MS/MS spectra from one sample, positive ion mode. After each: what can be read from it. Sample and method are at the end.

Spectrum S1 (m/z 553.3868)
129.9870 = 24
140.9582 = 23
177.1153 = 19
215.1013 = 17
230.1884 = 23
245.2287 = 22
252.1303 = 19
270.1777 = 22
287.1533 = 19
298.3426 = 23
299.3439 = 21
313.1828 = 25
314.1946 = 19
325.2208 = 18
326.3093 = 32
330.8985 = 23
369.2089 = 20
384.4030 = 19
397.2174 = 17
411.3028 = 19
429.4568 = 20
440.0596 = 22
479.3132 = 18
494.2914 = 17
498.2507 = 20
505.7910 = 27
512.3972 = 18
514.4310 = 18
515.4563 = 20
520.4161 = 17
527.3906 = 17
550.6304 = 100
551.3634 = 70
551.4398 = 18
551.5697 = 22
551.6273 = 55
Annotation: Ion formula probably C30H58NaO5S+. This scan alone may not settle the call. Much of the strong signal is not assigned to this ion. Observed at 8.9 min.

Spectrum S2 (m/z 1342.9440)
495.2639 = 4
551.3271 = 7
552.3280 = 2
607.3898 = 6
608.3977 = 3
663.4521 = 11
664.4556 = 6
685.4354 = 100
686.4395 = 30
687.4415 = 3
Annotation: The ion is C84H130NO8P2+. Another ion of the same compound would help confirm this. Much of the strong signal is not assigned to this ion. Observed at 9.2 min.

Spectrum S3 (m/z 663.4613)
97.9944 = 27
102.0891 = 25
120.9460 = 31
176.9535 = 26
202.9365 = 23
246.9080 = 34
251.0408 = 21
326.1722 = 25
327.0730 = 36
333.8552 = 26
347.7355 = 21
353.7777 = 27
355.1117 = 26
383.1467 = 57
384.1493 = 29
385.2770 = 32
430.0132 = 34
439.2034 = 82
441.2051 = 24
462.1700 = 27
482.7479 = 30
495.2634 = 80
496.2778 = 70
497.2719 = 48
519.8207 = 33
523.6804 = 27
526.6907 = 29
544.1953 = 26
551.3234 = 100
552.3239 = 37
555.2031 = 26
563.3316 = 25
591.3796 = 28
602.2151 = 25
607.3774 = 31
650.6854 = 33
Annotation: Ion formula probably C42H64O4P+. This scan alone may not settle the call. Much of the strong signal is not assigned to this ion. Observed at 9.4 min.

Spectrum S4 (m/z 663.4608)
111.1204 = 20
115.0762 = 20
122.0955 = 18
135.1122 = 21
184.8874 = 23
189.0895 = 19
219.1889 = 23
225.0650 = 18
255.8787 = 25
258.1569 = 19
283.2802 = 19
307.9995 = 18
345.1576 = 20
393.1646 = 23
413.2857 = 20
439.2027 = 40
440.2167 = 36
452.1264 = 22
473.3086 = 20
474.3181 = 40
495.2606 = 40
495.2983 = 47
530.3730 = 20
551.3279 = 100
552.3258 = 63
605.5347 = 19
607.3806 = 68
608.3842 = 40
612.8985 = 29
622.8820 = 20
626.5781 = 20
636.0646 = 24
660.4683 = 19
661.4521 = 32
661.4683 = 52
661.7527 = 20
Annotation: Ion formula probably C42H64O4P+. This scan alone may not settle the call. Much of the strong signal is not assigned to this ion. Observed at 8.6 min.

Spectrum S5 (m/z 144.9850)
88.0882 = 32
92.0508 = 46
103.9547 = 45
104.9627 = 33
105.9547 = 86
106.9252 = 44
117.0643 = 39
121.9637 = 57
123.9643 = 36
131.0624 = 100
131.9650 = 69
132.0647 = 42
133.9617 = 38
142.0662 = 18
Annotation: Reads as inorganic or metal-containing ion. This scan alone may not settle the call. Observed at 8.5 min.

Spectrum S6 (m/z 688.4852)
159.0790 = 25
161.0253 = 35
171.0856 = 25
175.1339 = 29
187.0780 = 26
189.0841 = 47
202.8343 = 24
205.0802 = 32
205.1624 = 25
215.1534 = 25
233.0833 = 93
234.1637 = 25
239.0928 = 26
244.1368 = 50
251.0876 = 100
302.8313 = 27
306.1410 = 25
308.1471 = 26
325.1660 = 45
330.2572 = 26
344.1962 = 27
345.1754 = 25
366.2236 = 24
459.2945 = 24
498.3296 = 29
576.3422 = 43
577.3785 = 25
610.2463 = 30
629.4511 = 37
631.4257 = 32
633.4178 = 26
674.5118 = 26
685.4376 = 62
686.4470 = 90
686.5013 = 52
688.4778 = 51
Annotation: Ion formula probably C44H67NO3P+. Another ion of the same compound would help confirm this. Observed at 8.4 min.

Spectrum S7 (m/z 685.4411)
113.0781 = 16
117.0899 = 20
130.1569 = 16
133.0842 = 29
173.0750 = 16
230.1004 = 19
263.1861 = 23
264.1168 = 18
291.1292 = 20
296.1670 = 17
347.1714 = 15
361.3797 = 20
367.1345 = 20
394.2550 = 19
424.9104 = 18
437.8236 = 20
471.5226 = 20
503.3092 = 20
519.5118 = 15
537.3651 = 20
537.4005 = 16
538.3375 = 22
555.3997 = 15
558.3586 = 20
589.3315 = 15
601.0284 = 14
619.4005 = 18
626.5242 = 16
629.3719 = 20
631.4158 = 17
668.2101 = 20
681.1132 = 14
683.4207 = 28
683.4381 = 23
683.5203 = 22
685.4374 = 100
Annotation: Ion formula probably C42H63NaO4P+. Another ion of the same compound would help confirm this. Observed at 8.8 min.

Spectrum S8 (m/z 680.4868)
111.0432 = 8
122.0937 = 6
136.0699 = 7
147.1206 = 10
150.0050 = 7
195.1508 = 8
253.0319 = 7
307.1144 = 11 "C23H15O+"
327.0756 = 21
343.1346 = 7
364.8433 = 7
383.1378 = 26 "C22H24O4P+"
383.7479 = 7
386.1651 = 8
415.9215 = 8
439.2053 = 37 "C26H32O4P+"
440.2045 = 38
466.7948 = 7
495.2677 = 100 "C30H40O4P+"
496.2708 = 31
497.2553 = 10
512.2849 = 7 "C30H43NO4P+"
526.3356 = 7
537.2774 = 8
551.3284 = 65 "C34H48O4P+"
552.3333 = 46
559.4188 = 8
607.3874 = 41 "C38H56O4P+"
608.4023 = 19
663.4379 = 18
663.4768 = 12
664.4731 = 8
671.0600 = 7
677.4610 = 16
678.1005 = 8
678.4380 = 12
Annotation: Tentatively Tris(2,4-di-tert-butylphenyl)phosphate, CC(C)(C)c1ccc(OP(=O)(Oc2ccc(C(C)(C)C)cc2C(C)(C)C)Oc2ccc(C(C)(C)C)cc2C(C)(C)C)c(C(C)(C)C)c1 (C42H63O4P, [M+NH4]+). This scan alone may not settle the call. Observed at 9.0 min.
Candidates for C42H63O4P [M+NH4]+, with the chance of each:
  Tris(2,4-di-tert-butylphenyl)phosphate, CC(C)(C)c1ccc(OP(=O)(Oc2ccc(C(C)(C)C)cc2C(C)(C)C)Oc2ccc(C(C)(C)C)cc2C(C)(C)C)c(C(C)(C)C)c1 (64%)
  something else (36%)

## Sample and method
Instrument: maXis
Study design: A library of known pharmacologically active compounds was pooled by plate row and analysed by LC-MS/MS to build reference spectra for a spectral library. Each run holds a pool of compounds from one library stock plate, with no biological comparison.
Preparation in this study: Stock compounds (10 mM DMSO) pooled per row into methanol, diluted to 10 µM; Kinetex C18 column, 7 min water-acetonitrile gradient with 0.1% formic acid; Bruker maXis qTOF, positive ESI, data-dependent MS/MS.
Dose: 10 µM
Extract: methanol
Run type: standard
Title: NIH Pharmacologically Active Library
